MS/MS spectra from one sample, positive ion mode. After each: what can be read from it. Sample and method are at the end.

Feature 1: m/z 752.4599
402.2388 25% = C22H32N3O4+ / 351.2274 4% / 289.1546 38% = C16H21N2O3+ / 261.1598 48% = C15H21N2O2+ / 204.1596 14% = C10H22NO3+ / 120.0811 7% = C8H10N+
116.1073 15% = C6H14NO+ / 100.0761 100% = C5H10NO+ / 86.0970 10% = C5H12N+
Assignment: Tentatively CC(C)CC(NC(=O)C(Cc1ccccc1)NC(=O)C(CC(C)(C)C)NC(=O)C(CCc1ccccc1)NC(=O)CN1CCOCC1)C(=O)C(C)(O)CO or a related isomer (C41H61N5O8, [M+H]+). Likely class: Carboxylic acids and derivatives. (p = 0.52). RT = 418 s

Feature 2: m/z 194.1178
194.1178 100% = C11H16NO2+ precursor / 171.0136 3% / 170.9730 7% / 142.9780 4% / 141.9706 8% / 135.0441 84% = C8H7O2+
107.0495 4% = C7H7O+ / 82.9339 5% / 58.0658 22% = C3H8N+
Assignment: Tentatively (4-carboxyphenyl)methyl-trimethylazanium, C[N+](C)(C)Cc1ccc(C(=O)O)cc1 (C11H16NO2, [M]+). (p = 0.56). RT = 419 s.
Chance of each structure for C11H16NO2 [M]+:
- (4-carboxyphenyl)methyl-trimethylazanium, C[N+](C)(C)Cc1ccc(C(=O)O)cc1 (56%)
- (3-carboxyphenyl)methyl-trimethylazanium, C[N+](C)(C)Cc1cccc(C(=O)O)c1 (6%)
- not listed (38%)

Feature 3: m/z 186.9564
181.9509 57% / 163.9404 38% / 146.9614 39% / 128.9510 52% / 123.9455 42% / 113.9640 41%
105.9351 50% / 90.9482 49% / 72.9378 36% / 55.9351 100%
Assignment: Likely inorganic or metal-containing ion. (p = 0.80). RT = 420 s

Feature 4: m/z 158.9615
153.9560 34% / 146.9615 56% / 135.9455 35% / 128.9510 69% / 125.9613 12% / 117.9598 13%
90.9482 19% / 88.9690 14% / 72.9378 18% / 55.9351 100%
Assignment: Likely inorganic or metal-containing ion. (p = 0.80). RT = 422 s

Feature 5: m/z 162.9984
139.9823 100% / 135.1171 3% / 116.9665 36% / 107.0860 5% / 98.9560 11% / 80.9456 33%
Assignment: Likely inorganic or metal-containing ion. (p = 0.80). RT = 423 s

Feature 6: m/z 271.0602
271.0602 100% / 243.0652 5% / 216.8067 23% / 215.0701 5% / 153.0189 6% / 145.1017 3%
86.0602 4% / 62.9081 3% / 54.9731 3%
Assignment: The ion is C15H11O5+. RT = 425 s

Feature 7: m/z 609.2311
609.2308 39% = C31H38NaO11+ precursor / 549.2089 100% = C29H34NaO9+ / 521.2151 34% = C28H34NaO8+ / 489.1878 24% = C27H30NaO7+ / 459.1774 8% = C26H28NaO6+ / 427.1720 40%
367.1519 41% = C20H24NaO5+ / 219.9798 7% / 105.0339 25% = C7H5O+ / 61.0219 5%
Assignment: Tentatively Baccatin III, CC(=O)OC1C(=O)C2(C)C(O)CC3OCC3(OC(C)=O)C2C(OC(=O)c2ccccc2)C2(O)CC(O)C(C)=C1C2(C)C (C31H38O11, [M+Na]+). Likely class: Prenol lipids. (p = 0.61). RT = 425 s.
Chance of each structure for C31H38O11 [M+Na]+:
- Baccatin III, CC(=O)OC1C(=O)C2(C)C(O)CC3OCC3(OC(C)=O)C2C(OC(=O)c2ccccc2)C2(O)CC(O)C(C)=C1C2(C)C (61%)
- CC(=O)OC1CC2(O)C(OC(=O)c3ccccc3)C3C4(OC(C)=O)COC4CC(O)C3(C)C(=O)C(O)C(=C1C)C2(C)C (12%)
- CC(=O)OC12COC1CC(O)C1(C)C(=O)C(O)C3=C(C)C(O)CC(OC(C)=O)(C(OC(=O)c4ccccc4)C21)C3(C)C (7%)
- not listed (20%)

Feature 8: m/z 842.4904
243.1588 6% = C13H23O4+ / 174.1126 42% = C8H16NO3+ / 156.1018 5% = C8H14NO2+ / 116.0709 5% = C5H10NO2+ / 109.0652 100% = C7H9O+ / 99.0809 10% = C6H11O+
88.0762 8% = C4H10NO+ / 83.0497 26% = C5H7O+ / 81.0705 6% = C6H9+ / 71.0862 6% = C5H11+
Assignment: Tentatively CCCCCC(=O)OC1C(C)OC(OC2C(C)OC(OC3C(CC=O)CC(C)C(O)C=CC=CCC(C)OC(=O)CC(OC(C)=O)C3OC)C(O)C2N(C)C)CC1(C)O or a related isomer (C43H71NO15, [M+H]+). (p = 0.53). RT = 425 s.
Chance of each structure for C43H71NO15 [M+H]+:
- CCCCCC(=O)OC1C(C)OC(OC2C(C)OC(OC3C(CC=O)CC(C)C(O)C=CC=CCC(C)OC(=O)CC(OC(C)=O)C3OC)C(O)C2N(C)C)CC1(C)O (16%)
- COC1C(OC(C)=O)CC(=O)OC(C)CC=CC=CC(O)C(C)CC(CC=O)C1OC1OC(C)C(OC2CC(C)(O)C(OC(=O)CCC(C)C)C(C)O2)C(N(C)C)C1O (10%)
- CCC(=O)OC1CC(=O)OC(C)CC=CC=CC(O)C(C)CC(CC=O)C(OC2OC(C)C(OC3CC(C)(O)C(OC(=O)CC(C)C)C(C)O3)C(N(C)C)C2O)C1OC (3%)
- not listed (71%)

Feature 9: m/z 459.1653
381.1315 6% / 365.1392 14% = C22H21O5+ / 325.1444 5% = C20H21O4+ / 245.0806 30% = C14H13O4+ / 207.0657 11% = C11H11O4+ / 203.0705 92% = C12H11O3+
181.0497 100% = C9H9O4+ / 179.0701 15% = C10H11O3+ / 161.0232 7% = C9H5O3+ / 151.0751 8% = C9H11O2+
Assignment: Ion formula probably C24H27O9+. (p = 0.86). RT = 426 s

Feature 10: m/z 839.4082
399.1659 22% / 299.0664 18% = C15H11N2O5+ / 161.0963 14% = C11H13O+ / 137.0598 38% = C8H9O2+ / 109.0652 19% = C7H9O+ / 107.0859 28% = C8H11+
101.1078 100% = C5H13N2+ / 99.0922 33% = C5H11N2+ / 95.0859 13% = C7H11+ / 95.0497 17% = C6H7O+
Assignment: Tentatively COC1C=COC2(C)Oc3c(C)c(O)c4c(O)c(c(C=NN5CCN(C)CC5)c(O)c4c3C2=O)NC(=O)C(C)=CC2OC2C(C)C(O)C(C)C(O)C(C)C(OC(C)=O)C1C or a related isomer (C43H58N4O13, [M+H]+). (p = 0.52). RT = 427 s.
Chance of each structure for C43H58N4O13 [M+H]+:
- COC1C=COC2(C)Oc3c(C)c(O)c4c(O)c(c(C=NN5CCN(C)CC5)c(O)c4c3C2=O)NC(=O)C(C)=CC=CC(C)(O)C(O)C(C)C(O)C(C)C(OC(C)=O)C1C (15%)
- COC1C=COC2(C)Oc3c(C)c(O)c4c(O)c(c(C=NN5CCN(C)CC5)c(O)c4c3C2=O)NC(=O)C(C)=CC=CC(CO)C(O)C(C)C(O)C(C)C(OC(C)=O)C1C (8%)
- COC1C=COC2(C)Oc3c(C)c(O)c4c(O)c(c(C=NN5CCN(C)CC5)c(O)c4c3C2=O)NC(=O)C(C)=CC2OC2C(C)C(O)C(C)C(O)C(C)C(OC(C)=O)C1C (5%)
- not listed (72%)

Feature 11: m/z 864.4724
864.4713 100% = C43H71NNaO15+ precursor / 622.3219 25% / 604.3066 13% / 577.2578 5% / 562.3014 6% / 449.2151 11% = C22H34NaO8+
431.2063 9% = C24H31O7+ / 389.1937 5% = C20H30NaO6+ / 303.3083 4% / 109.0653 12% = C7H9O+
Assignment: Tentatively CCCCCC(=O)OC1C(C)OC(OC2C(C)OC(OC3C(CC=O)CC(C)C(O)C=CC=CCC(C)OC(=O)CC(OC(C)=O)C3OC)C(O)C2N(C)C)CC1(C)O or a related isomer (C43H71NO15, [M+Na]+). Likely class: Carboxylic acids and derivatives. (p = 0.53). RT = 428 s.
Chance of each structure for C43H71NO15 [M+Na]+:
- COC1C(OC(C)=O)CC(=O)OC(C)CC=CC=CC(O)C(C)CC(CC=O)C1OC1OC(C)C(OC2CC(C)(O)C(OC(=O)CCC(C)C)C(C)O2)C(N(C)C)C1O (14%)
- CCCCCC(=O)OC1C(C)OC(OC2C(C)OC(OC3C(CC=O)CC(C)C(O)C=CC=CCC(C)OC(=O)CC(OC(C)=O)C3OC)C(O)C2N(C)C)CC1(C)O (13%)
- COC1C(OC(C)=O)CC(=O)OC(C)CC=CC=CC(O)C(C)CC(CC=O)C1OC1OC(C)C(OC2CC(C)(OC)C(OC(=O)CC(C)C)C(C)O2)C(N(C)C)C1O (10%)
- not listed (63%)

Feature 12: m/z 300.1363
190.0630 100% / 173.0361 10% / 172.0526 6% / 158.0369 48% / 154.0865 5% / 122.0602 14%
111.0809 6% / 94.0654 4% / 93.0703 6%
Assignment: Formula candidates: C14H23NO4P+ (score 0.50, explains 78%). Assuming C14H23NO4P+: fragments: 190.0630 C7H13NO3P+, 173.0361 C7H10O3P+, 122.0602 C7H8NO+, 111.0809 C7H11O+, 93.0703 C7H9+. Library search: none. RT = 430 s

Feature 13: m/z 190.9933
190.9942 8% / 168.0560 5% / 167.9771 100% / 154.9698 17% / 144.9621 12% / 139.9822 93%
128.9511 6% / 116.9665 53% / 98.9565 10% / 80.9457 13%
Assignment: Likely inorganic or metal-containing ion. (p = 0.80). RT = 431 s

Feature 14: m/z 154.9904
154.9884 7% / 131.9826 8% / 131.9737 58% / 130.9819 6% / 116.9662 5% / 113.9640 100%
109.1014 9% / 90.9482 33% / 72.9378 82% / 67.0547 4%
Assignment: Likely inorganic or metal-containing ion. (p = 0.80). RT = 432 s

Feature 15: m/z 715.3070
715.3063 100% = C35H44N6NaO9+ precursor / 687.2949 6% / 618.2546 20% = C30H37N5NaO8+ / 572.2461 16% = C26H37N4NaO9+• / 529.2073 11% = C27H30N4NaO6+ / 462.1610 10% = C18H25N5NaO8+
395.4812 5% / 391.1953 16% / 294.1420 14% / 59.9189 5%
Assignment: Ion C35H44N6NaO9+, likely [M+Na]+ of C35H44N6O9; structure open. Likely class: Peptidomimetics. (p = 0.80). RT = 435 s

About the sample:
MS platform: Q Exactive HF
Preparation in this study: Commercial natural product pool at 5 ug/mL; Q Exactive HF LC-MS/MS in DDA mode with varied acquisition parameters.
Dose: 5 ug/mL
Method: DDA, monoisotopic selection on
Material: commercial natural products pool
Project: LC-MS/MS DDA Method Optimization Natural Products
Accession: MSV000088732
